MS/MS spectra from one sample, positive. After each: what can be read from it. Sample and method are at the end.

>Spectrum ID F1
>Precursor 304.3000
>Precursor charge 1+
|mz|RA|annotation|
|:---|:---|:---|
|91.0543|440|C7H7+|
|212.2374|253|C14H30N+ loss of C7H8|
|304.3002|999|C21H38N+ (precursor)|
Annotation: Benzododecinium, CCCCCCCCCCCC[N+](C)(C)Cc1ccccc1 or a close isomer (C21H38N, [M]+). Class: Benzene and substituted derivatives. (p = 0.97). It comes off at 10.2 min.
Candidates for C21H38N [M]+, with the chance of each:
Benzododecinium, CCCCCCCCCCCC[N+](C)(C)Cc1ccccc1: 97%
other: 3%

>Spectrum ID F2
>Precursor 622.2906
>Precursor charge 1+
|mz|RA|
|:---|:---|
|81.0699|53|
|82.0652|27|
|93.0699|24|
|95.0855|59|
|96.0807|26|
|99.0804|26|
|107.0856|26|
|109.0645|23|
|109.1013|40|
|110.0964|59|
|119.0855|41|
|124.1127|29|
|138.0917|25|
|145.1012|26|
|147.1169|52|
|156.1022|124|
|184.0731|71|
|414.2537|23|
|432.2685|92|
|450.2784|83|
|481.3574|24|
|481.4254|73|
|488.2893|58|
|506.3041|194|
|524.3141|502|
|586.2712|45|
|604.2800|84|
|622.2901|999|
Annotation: Tentative formulas, best first: C33H46NNaO7P+ 0.27. Losses from the precursor: H2O to 604.2800, H3PO4 to 524.3141. Fragments with one fitting formula: 156.1022 C8H14NO2+, 147.1169 C11H15+, 145.1012 C11H13+, 119.0855 C9H11+, 110.0964 C7H12N+, 109.1013 C8H13+, 107.0856 C8H11+, 99.0804 C6H11O+, 96.0807 C6H10N+, 95.0855 C7H11+, 82.0652 C5H8N+, 81.0699 C6H9+. It comes off at 10.2 min.

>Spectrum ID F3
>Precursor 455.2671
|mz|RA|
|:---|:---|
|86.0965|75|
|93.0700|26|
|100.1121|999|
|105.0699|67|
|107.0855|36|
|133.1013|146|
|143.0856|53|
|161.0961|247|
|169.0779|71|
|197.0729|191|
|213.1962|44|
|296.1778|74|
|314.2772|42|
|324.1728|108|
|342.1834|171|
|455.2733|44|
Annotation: Fragments with one fitting formula: 143.0856 C11H11+, 133.1013 C10H13+, 105.0699 C8H9+, 100.1121 C6H14N+, 86.0965 C5H12N+. It comes off at 10.2 min.

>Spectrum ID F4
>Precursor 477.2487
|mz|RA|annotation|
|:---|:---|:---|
|81.0700|322|C6H9+|
|83.0857|124|C6H11+|
|93.0701|162|C7H9+|
|95.0491|141|C6H7O+|
|95.0856|298|C7H11+|
|97.1014|137|C7H13+|
|105.0701|175|C8H9+|
|107.0856|211|C8H11+|
|109.0650|170|C7H9O+|
|109.1012|284|C8H13+|
|119.0861|147|C9H11+|
|121.1011|172|C9H13+|
|123.0805|156|C8H11O+|
|133.1015|248|C10H13+|
|135.1169|201|C10H15+|
|143.0857|122|C11H11+|
|145.1016|233|C11H13+|
|147.1172|125|C11H15+|
|157.1016|165|C12H13+|
|159.0810|118|C11H11O+|
|159.1168|189|C12H15+|
|161.0951|139||
|161.1330|156|C12H17+|
|173.1317|126|C13H17+|
|185.0962|108|C13H13O+|
|197.1339|123||
|314.2438|113||
|477.2495|999|C26H37O8+ (precursor)|
Annotation: Ion formula probably C26H37O8+. (p = 0.66). It comes off at 10.3 min.

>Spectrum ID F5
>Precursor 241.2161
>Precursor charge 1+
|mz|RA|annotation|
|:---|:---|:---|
|79.0546|35|C6H7+|
|81.0701|313|C6H9+|
|83.0857|207|C6H11+|
|85.0648|45|C5H9O+|
|91.0544|27|C7H7+|
|93.0699|114|C7H9+|
|95.0856|364|C7H11+|
|97.0649|28|C6H9O+|
|97.1012|113|C7H13+|
|99.0804|45|C6H11O+|
|107.0854|142|C8H11+|
|109.1012|380|C8H13+|
|111.1169|30|C8H15+|
|119.0858|33|C9H11+|
|121.1010|119|C9H13+|
|123.1169|230|C9H15+|
|127.1122|29|C8H15O+|
|135.1167|156||
|149.1326|136||
|157.1010|36||
|163.1482|58|C12H19+ loss of C3H10O2|
|165.1637|32|C12H21+ loss of C3H8O2|
|185.0951|29||
|185.1330|32||
|200.2009|159||
|205.1951|104|C15H25+ loss of 2 H2O|
|223.1121|35||
|241.2164|999|C15H29O2+ (precursor)|
Annotation: Likely formula C15H28O2 ([M+H]+, ion C15H29O2+). (p = 0.87). It comes off at 10.3 min.

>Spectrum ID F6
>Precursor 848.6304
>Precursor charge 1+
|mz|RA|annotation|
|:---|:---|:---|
|101.0959|61|C6H13O+|
|115.0755|182|C6H11O2+|
|117.0911|999|C6H13O2+|
|143.1349|47||
|175.1329|390|C9H19O3+|
|184.0722|53||
|233.1750|149|C12H25O4+|
|260.2036|50||
|491.1210|55||
|503.3201|53||
Annotation: Likely CC(O)COC(C)COC(C)COC(C)COC(C)COC(C)COC(C)COC(C)COC(C)COC(C)COC(C)COC(C)COC(C)COC(C)CO (C42H86O15, [M+NH4]+). Class: Organooxygen compounds. (p = 0.77). It comes off at 10.3 min.
Candidates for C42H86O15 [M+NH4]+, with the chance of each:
CC(O)COC(C)COC(C)COC(C)COC(C)COC(C)COC(C)COC(C)COC(C)COC(C)COC(C)COC(C)COC(C)COC(C)CO: 77%
other: 23%

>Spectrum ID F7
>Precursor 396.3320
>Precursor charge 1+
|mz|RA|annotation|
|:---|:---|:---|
|81.0699|22||
|83.0858|33||
|85.1013|216|C6H13+|
|89.0598|999|C4H9O2+|
|95.0856|21||
|99.1168|27||
|107.0704|29||
|133.0860|542|C6H13O3+|
|151.0964|45|C6H15O4+|
|177.1126|95|C8H17O4+|
|185.1900|20||
|195.1226|24||
|229.2165|60||
|239.1490|224|C10H23O6+|
|355.1533|60||
|379.3056|289|C20H43O6+ loss of NH3|
|396.3341|49|C20H46NO6+ (precursor)|
Annotation: [M+NH4]+ of C20H42O6; a weak lead is 2-[2-[2-[2-(2-decoxyethoxy)ethoxy]ethoxy]ethoxy]ethanol, CCCCCCCCCCOCCOCCOCCOCCOCCO or something close to it. Class: Organooxygen compounds. (p = 0.50). It comes off at 10.4 min.
Candidates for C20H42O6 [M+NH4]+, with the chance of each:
2-[2-[2-[2-(2-decoxyethoxy)ethoxy]ethoxy]ethoxy]ethanol, CCCCCCCCCCOCCOCCOCCOCCOCCO: 50%
CCCCC(C)CCCCOCCOCCOCCOCCOCCO: 6%
CCCCCCC(C)CCOCCOCCOCCOCCOCCO: 5%
CC(C)CCCCCCCOCCOCCOCCOCCOCCO: 4%
CCCCCC(C)CCCOCCOCCOCCOCCOCCO: 4%
other: 31%

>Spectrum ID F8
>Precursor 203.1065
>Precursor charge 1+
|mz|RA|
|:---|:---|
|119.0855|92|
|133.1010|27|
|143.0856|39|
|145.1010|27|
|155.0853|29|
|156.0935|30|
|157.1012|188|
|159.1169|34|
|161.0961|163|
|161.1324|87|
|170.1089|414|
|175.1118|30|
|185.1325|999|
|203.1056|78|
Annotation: Ion formula C13H15O2+; adduct and structure open. It comes off at 10.4 min.

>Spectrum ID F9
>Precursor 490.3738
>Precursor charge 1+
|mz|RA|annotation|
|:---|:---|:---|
|86.0965|33||
|104.1070|999|C5H14NO+|
|132.1019|183|C6H14NO2+|
|490.3740|857|C26H52NO7+ (precursor)|
Annotation: [M+H]+ of C26H51NO7; probably LDGCC 16:0, CCCCCCCCCCCCCCCC(=O)OCC(O)COC(OCC[N+](C)(C)C)C(=O)[O-] or a near isomer. (p = 0.84). It comes off at 10.4 min.
Candidates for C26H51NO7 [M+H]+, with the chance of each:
LDGCC 16:0, CCCCCCCCCCCCCCCC(=O)OCC(O)COC(OCC[N+](C)(C)C)C(=O)[O-]: 84%
other: 16%

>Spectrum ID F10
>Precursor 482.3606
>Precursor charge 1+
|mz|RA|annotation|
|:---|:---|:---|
|86.0965|101|C5H12N+|
|104.1070|999|C5H14NO+|
|125.0000|61|C2H6O4P+|
|184.0734|136|C5H15NO4P+|
|482.3606|186|C24H53NO6P+ (precursor)|
Annotation: Probably LPC O-16:0, C24H52NO6P, as [M+H]+. (p = 0.84). It comes off at 10.4 min.

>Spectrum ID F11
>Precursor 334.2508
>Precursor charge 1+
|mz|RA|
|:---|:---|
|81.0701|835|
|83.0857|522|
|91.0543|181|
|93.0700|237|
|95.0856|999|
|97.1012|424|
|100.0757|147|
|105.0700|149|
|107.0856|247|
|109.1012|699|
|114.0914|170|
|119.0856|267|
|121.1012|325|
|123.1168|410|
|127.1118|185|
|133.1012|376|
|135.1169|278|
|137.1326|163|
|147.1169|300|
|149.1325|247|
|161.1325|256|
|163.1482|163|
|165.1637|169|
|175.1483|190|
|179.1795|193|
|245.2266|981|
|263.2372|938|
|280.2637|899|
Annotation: Tentative formulas, best first: C17H37NO3P+ 0.14. Fragments with one fitting formula: 165.1637 C12H21+, 163.1482 C12H19+, 161.1325 C12H17+, 149.1325 C11H17+, 147.1169 C11H15+, 137.1326 C10H17+, 135.1169 C10H15+, 133.1012 C10H13+, 127.1118 C8H15O+, 123.1168 C9H15+, 121.1012 C9H13+, 119.0856 C9H11+, 114.0914 C6H12NO+, 109.1012 C8H13+, 107.0856 C8H11+, 105.0700 C8H9+, 100.0757 C5H10NO+, 97.1012 C7H13+, 95.0856 C7H11+, 93.0700 C7H9+, 91.0543 C7H7+, 83.0857 C6H11+, 81.0701 C6H9+. It comes off at 10.4 min.

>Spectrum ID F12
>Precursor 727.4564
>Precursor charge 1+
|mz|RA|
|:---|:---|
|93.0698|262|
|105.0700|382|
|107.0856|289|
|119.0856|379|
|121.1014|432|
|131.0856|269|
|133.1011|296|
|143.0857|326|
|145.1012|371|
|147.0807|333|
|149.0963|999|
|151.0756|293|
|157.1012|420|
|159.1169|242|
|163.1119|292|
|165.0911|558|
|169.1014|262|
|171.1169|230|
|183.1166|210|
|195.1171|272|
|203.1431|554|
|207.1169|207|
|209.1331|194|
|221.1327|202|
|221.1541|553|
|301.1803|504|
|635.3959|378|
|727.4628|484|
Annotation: Tentative formulas, best first: C46H63O7+ 0.63. Top candidate: [M+H]+ of C46H62O7. If C46H63O7+: assigned ions: 635.3959 C39H55O7+, 301.1803 C19H25O3+, 221.1541 C14H21O2+, 221.1327 C17H17+, 209.1331 C16H17+, 207.1169 C16H15+, 203.1431 C14H19O+, 195.1171 C15H15+, 183.1166 C14H15+, 171.1169 C13H15+, 169.1014 C13H13+, 165.0911 C10H13O2+, 163.1119 C11H15O+, 159.1169 C12H15+, 157.1012 C12H13+, 151.0756 C9H11O2+, 149.0963 C10H13O+, 147.0807 C10H11O+, 145.1012 C11H13+, 143.0857 C11H11+, 133.1011 C10H13+, 131.0856 C10H11+, 121.1014 C9H13+, 119.0856 C9H11+, 107.0856 C8H11+, 105.0700 C8H9+, 93.0698 C7H9+. It comes off at 10.5 min.

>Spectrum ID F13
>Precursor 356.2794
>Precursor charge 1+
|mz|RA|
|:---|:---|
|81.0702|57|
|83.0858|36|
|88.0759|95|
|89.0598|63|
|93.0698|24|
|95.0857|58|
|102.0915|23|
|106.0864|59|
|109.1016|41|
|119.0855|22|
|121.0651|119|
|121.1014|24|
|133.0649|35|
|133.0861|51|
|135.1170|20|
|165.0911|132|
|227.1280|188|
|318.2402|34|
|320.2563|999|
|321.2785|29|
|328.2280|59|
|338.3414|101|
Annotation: Ion formula C20H38NO4+; adduct and structure open. It comes off at 10.5 min.

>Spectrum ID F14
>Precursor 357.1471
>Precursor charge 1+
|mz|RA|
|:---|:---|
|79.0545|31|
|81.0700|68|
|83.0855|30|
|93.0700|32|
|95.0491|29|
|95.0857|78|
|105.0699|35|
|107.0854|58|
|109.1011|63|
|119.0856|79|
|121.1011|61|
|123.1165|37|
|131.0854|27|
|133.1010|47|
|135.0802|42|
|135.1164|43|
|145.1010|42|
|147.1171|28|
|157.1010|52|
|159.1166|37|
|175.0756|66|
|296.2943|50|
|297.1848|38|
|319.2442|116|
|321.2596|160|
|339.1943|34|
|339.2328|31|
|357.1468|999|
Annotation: Fragments with one fitting formula: 159.1166 C12H15+, 157.1010 C12H13+, 147.1171 C11H15+, 145.1010 C11H13+, 135.0802 C9H11O+, 133.1010 C10H13+, 131.0854 C10H11+, 123.1165 C9H15+, 121.1011 C9H13+, 119.0856 C9H11+, 109.1011 C8H13+, 107.0854 C8H11+, 105.0699 C8H9+, 95.0857 C7H11+, 95.0491 C6H7O+, 93.0700 C7H9+, 83.0855 C6H11+, 81.0700 C6H9+, 79.0545 C6H7+. It comes off at 10.5 min.

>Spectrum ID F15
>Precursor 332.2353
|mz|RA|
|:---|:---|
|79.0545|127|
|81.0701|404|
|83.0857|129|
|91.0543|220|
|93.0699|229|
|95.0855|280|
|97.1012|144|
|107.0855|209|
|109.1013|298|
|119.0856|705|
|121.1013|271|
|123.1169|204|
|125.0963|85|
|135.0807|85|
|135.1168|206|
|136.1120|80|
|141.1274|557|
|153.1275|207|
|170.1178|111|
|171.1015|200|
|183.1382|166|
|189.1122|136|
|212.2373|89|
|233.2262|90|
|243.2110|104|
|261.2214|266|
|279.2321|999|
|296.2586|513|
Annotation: Losses from the precursor: HCl to 296.2586. Fragments with one fitting formula: 170.1178 C9H16NO2+, 153.1275 C10H17O+, 141.1274 C9H17O+, 136.1120 C9H14N+, 135.1168 C10H15+, 135.0807 C9H11O+, 125.0963 C8H13O+, 123.1169 C9H15+, 121.1013 C9H13+, 119.0856 C9H11+, 109.1013 C8H13+, 107.0855 C8H11+, 97.1012 C7H13+, 95.0855 C7H11+, 93.0699 C7H9+, 91.0543 C7H7+, 83.0857 C6H11+, 81.0701 C6H9+, 79.0545 C6H7+. It comes off at 10.5 min.

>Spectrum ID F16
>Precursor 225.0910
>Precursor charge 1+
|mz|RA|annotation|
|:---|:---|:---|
|95.0491|34||
|95.0854|20||
|105.0336|999|C7H5O+ benzoyl|
|109.1013|20||
|147.0441|234|C9H7O2+ from *C(=O)CC(=O)c1ccccc1|
|225.0910|428|C15H13O2+ (precursor)|
Annotation: Likely Dibenzoylmethane, O=C(CC(=O)c1ccccc1)c1ccccc1 (C15H12O2, [M+H]+). (p = 0.77). It comes off at 10.5 min.
Candidates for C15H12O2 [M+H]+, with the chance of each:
Dibenzoylmethane, O=C(CC(=O)c1ccccc1)c1ccccc1: 77%
other: 23%

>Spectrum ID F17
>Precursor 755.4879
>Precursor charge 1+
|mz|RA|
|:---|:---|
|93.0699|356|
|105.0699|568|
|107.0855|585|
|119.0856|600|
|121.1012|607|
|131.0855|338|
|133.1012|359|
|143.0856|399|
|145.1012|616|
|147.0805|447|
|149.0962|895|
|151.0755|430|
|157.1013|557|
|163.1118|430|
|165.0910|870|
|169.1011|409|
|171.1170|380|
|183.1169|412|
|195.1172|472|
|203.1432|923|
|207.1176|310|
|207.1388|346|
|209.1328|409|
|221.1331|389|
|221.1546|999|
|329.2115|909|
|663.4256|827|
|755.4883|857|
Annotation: Fragments with one fitting formula: 171.1170 C13H15+, 169.1011 C13H13+, 165.0910 C10H13O2+, 163.1118 C11H15O+, 157.1013 C12H13+, 151.0755 C9H11O2+, 149.0962 C10H13O+, 145.1012 C11H13+, 143.0856 C11H11+, 133.1012 C10H13+, 131.0855 C10H11+, 121.1012 C9H13+, 119.0856 C9H11+, 107.0855 C8H11+, 105.0699 C8H9+, 93.0699 C7H9+. It comes off at 10.5 min.

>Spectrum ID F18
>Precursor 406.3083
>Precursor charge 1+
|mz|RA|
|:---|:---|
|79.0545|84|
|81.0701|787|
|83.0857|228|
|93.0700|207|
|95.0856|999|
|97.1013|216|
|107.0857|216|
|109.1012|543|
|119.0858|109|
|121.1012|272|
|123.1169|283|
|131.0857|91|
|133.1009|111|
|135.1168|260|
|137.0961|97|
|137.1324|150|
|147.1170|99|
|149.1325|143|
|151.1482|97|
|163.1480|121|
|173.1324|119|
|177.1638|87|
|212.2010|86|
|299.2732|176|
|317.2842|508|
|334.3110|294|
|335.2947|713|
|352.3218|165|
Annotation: Tentative formulas, best first: C21H45NO4P+ 0.49. Fragments with one fitting formula: 173.1324 C13H17+, 163.1480 C12H19+, 151.1482 C11H19+, 149.1325 C11H17+, 147.1170 C11H15+, 137.1324 C10H17+, 137.0961 C9H13O+, 135.1168 C10H15+, 133.1009 C10H13+, 131.0857 C10H11+, 123.1169 C9H15+, 121.1012 C9H13+, 119.0858 C9H11+, 109.1012 C8H13+, 107.0857 C8H11+, 97.1013 C7H13+, 95.0856 C7H11+, 93.0700 C7H9+, 83.0857 C6H11+, 81.0701 C6H9+, 79.0545 C6H7+. It comes off at 10.5 min.

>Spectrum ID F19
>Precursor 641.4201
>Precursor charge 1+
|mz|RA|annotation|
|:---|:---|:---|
|93.0700|481|C7H9+|
|105.0699|619|C8H9+|
|107.0856|815|C8H11+|
|119.0856|837|C9H11+|
|121.1012|784|C9H13+|
|131.0854|491|C10H11+|
|133.1012|573|C10H13+|
|143.0857|618|C11H11+|
|145.1013|675|C11H13+|
|147.0802|447|C10H11O+|
|149.0964|669|C10H13O+|
|157.1013|922|C12H13+|
|159.1171|534|C12H15+|
|165.0913|872|C10H13O2+|
|169.1013|439|C13H13+|
|171.1170|632|C13H15+|
|183.1168|543|C14H15+|
|195.1170|480|C15H15+|
|197.1321|453|C15H17+|
|203.1435|768|C14H19O+|
|207.1382|386|C13H19O2+|
|209.1331|440|C16H17+|
|215.1432|648|C15H19O+|
|221.1539|999|C14H21O2+|
|223.1482|433|C17H19+|
|227.2004|699|C14H27O2+|
|549.3582|944|C35H49O5+ loss of C7H8|
|641.4193|947|C42H57O5+ (precursor)|
Annotation: Ion formula C42H57O5+; adduct and structure open. Class: Prenol lipids. (p = 0.95). It comes off at 10.6 min.
Candidates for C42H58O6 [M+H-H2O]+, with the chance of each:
Fucoxanthin, CC(=O)OC1CC(C)(C)C(=C=CC(C)=CC=CC(C)=CC=CC=C(C)C=CC=C(C)C(=O)CC23OC2(C)CC(O)CC3(C)C)C(C)(O)C1: 23%
other: 77%

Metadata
Mass spectrometer: Q Exactive
Run type: pooled QC
Method: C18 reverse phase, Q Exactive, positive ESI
Data set: Lab ETNP 2017 and 2018
Accession: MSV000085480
